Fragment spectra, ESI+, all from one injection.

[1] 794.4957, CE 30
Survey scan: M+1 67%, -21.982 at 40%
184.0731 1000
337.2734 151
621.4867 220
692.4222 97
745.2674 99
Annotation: A weak lead: PS 37:6, C43H72NO10P, [M+H]+. This scan alone may not settle the call. Retention time: 7.0 min.

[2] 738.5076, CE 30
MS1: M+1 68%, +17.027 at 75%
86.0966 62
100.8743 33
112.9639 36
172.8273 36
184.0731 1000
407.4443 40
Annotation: Composition C41H73NO8P+; not identified further. This scan alone may not settle the call. Retention time: 6.9 min.

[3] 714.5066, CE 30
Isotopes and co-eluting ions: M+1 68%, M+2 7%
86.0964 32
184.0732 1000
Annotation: Likely formula C39H72NO8P ([M+H]+, ion C39H73NO8P+). Retention time: 7.0 min.

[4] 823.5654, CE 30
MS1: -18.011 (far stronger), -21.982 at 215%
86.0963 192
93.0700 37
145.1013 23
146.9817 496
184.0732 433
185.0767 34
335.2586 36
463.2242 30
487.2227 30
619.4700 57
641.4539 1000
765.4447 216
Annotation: A weak lead: PC 38:6;O, C46H80NO9P, [M+H]+. What was isolated is the M+1 isotope of that ion. Retention time: 7.0 min.

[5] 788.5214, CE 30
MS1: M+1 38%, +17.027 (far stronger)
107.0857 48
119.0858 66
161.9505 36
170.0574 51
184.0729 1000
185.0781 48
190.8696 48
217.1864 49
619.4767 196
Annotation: Peaks explained: 184.0729 C5H15NO4P+, 119.0858 C9H11+. Ion formula probably C45H75NO8P+. Retention time: 7.0 min.

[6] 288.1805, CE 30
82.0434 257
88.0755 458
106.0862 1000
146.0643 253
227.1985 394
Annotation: Assigned ions: 106.0862 C4H12NO2+, 88.0755 C4H10NO+. Ion formula probably C14H26NO5+. The spectrum may be mixed. Retention time: 7.0 min.

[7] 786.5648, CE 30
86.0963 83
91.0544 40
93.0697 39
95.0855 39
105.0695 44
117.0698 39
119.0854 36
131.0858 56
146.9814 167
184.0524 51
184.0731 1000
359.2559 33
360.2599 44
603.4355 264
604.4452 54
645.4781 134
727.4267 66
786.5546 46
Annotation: Assigned ions: 603.4355 C33H64O7P+, 184.0731 C5H15NO4P+, 86.0963 C5H12N+. Ion formula probably C43H81NO9P+. The spectrum may be mixed. Retention time: 7.0 min.

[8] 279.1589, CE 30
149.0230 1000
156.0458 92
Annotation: Likely formula C16H22O4 ([M+H]+, ion C16H23O4+). This scan alone may not settle the call. Retention time: 7.0 min.
Ranked candidates for C16H22O4 [M+H]+: Dibutyl phthalate, CCCCOC(=O)c1ccccc1C(=O)OCCCC (0.29); Diisobutyl phthalate, CC(C)COC(=O)c1ccccc1C(=O)OCC(C)C (0.15); Octyl hydrogen phthalate, CCCCCCCCOC(=O)c1ccccc1C(=O)O (0.03); something else (0.53)

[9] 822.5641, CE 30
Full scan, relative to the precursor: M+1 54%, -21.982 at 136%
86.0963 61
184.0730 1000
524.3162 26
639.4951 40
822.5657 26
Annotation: Fragments: 184.0730 C5H15NO4P+, 86.0963 C5H12N+. Probably PC 38:6;O, C46H80NO9P, as [M+H]+. Retention time: 7.0 min.

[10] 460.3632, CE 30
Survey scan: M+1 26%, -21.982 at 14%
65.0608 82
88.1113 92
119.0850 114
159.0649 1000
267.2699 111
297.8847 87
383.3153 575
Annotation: Fragments: 383.3153 C23H43O4+, 159.0649 C7H11O4+, 119.0850 C9H11+. Ion formula probably C25H50NO6+. Retention time: 6.9 min.

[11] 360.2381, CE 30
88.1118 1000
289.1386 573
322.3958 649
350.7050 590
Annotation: Ion formula probably C18H34NO6+. This scan alone may not settle the call. Some main peaks are unassigned, so the spectrum may be mixed. The spectrum may be mixed. Retention time: 7.0 min.

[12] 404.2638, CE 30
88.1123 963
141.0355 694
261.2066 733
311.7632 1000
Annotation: Ion formula probably C20H38NO7+. This scan alone may not settle the call. The spectrum may be mixed. Retention time: 7.0 min.

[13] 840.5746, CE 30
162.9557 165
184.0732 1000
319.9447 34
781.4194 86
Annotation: Ion formula probably C46H83NO10P+. The spectrum may be mixed. Retention time: 6.9 min.

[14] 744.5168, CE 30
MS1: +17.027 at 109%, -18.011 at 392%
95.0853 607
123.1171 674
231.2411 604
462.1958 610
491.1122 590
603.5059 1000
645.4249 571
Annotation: Main product ions: 123.1171 C9H15+, 95.0853 C7H11+. Ion formula probably C40H75NO9P+. Retention time: 7.0 min.

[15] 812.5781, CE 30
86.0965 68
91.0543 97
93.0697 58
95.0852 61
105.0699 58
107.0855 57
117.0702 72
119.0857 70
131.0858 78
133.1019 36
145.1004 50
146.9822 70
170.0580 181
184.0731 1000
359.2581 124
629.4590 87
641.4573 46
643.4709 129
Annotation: Composition C45H83NO9P+; not identified further. Class: Glycerophospholipids. This scan alone may not settle the call. The spectrum may be mixed. Retention time: 6.9 min.

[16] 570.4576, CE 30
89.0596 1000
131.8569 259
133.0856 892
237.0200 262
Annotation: Fragments: 133.0856 C6H13O3+, 89.0596 C4H9O2+. Ion formula probably C29H64NO9+. Retention time: 7.0 min.

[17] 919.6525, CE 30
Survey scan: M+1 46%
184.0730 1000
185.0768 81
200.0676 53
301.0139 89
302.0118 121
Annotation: Peaks explained: 200.0676 C5H15NO5P+, 184.0730 C5H15NO4P+. Probably PC 44:8;O, C52H88NO9P, as [M+NH4]+. Retention time: 7.0 min.

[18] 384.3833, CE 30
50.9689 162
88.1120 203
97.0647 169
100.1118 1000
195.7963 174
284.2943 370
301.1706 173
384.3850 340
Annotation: Assigned ions: 284.2943 C18H38NO+, 100.1118 C6H14N+, 88.1120 C5H14N+. Likely formula C24H49NO2 ([M+H]+, ion C24H50NO2+). The spectrum may be mixed. Retention time: 6.9 min.

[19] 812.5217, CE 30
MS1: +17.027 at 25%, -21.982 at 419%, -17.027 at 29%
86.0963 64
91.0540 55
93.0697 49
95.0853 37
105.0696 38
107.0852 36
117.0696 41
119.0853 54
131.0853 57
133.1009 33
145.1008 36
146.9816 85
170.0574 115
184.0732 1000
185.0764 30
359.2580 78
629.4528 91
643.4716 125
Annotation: Low-mass fragments fit 131.0853 C10H11+, 119.0853 C9H11+, 91.0540 C7H7+, 86.0963 C5H12N+. No formula scored well. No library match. Retention time: 7.0 min.

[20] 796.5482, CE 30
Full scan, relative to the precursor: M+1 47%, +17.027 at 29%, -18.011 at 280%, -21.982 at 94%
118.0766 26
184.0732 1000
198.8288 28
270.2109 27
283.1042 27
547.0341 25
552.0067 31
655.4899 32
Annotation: Ion formula probably C42H80NNaO9P+. Another ion of the same compound would help confirm this. Retention time: 7.0 min.

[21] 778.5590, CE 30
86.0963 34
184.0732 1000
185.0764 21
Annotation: A weak lead: PC 33:1;O2, C41H80NO10P, [M+H]+. The spectrum may be mixed. Retention time: 7.0 min.

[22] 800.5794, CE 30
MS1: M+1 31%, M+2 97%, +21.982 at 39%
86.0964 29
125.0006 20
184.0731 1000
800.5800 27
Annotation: Ion formula probably C44H83NO9P+. Retention time: 6.9 min.

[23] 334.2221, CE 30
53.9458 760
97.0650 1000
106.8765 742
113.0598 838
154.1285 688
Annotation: Assigned ions: 113.0598 C6H9O2+, 97.0650 C6H9O+. Ion formula probably C16H32NO6+. Some main peaks are unassigned, so the spectrum may be mixed. The spectrum may be mixed. Retention time: 7.0 min.

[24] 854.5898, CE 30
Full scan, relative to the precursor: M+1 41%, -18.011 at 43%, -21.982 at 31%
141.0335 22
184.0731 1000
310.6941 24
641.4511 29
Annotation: Probably PS 41:4, C47H84NO10P, as [M+H]+. Retention time: 6.9 min.

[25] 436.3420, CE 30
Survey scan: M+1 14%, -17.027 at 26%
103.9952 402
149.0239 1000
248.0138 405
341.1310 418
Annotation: Composition C26H46NO4+; not identified further. This scan alone may not settle the call. Some main peaks are unassigned, so the spectrum may be mixed. Retention time: 6.9 min.

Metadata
Species: Caenorhabditis elegans
Acquired on: Thermo Orbitrap ID-X Tribrid
Study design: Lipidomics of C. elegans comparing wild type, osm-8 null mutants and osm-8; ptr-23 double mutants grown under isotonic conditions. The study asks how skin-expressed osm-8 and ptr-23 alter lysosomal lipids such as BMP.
This injection: method: positive mode lipidomics, C18; genotype: wild type; material: whole worms (day 1 adults); time: day 1 adult; medium: NGM plates with OP50, 51 mM NaCl
Study: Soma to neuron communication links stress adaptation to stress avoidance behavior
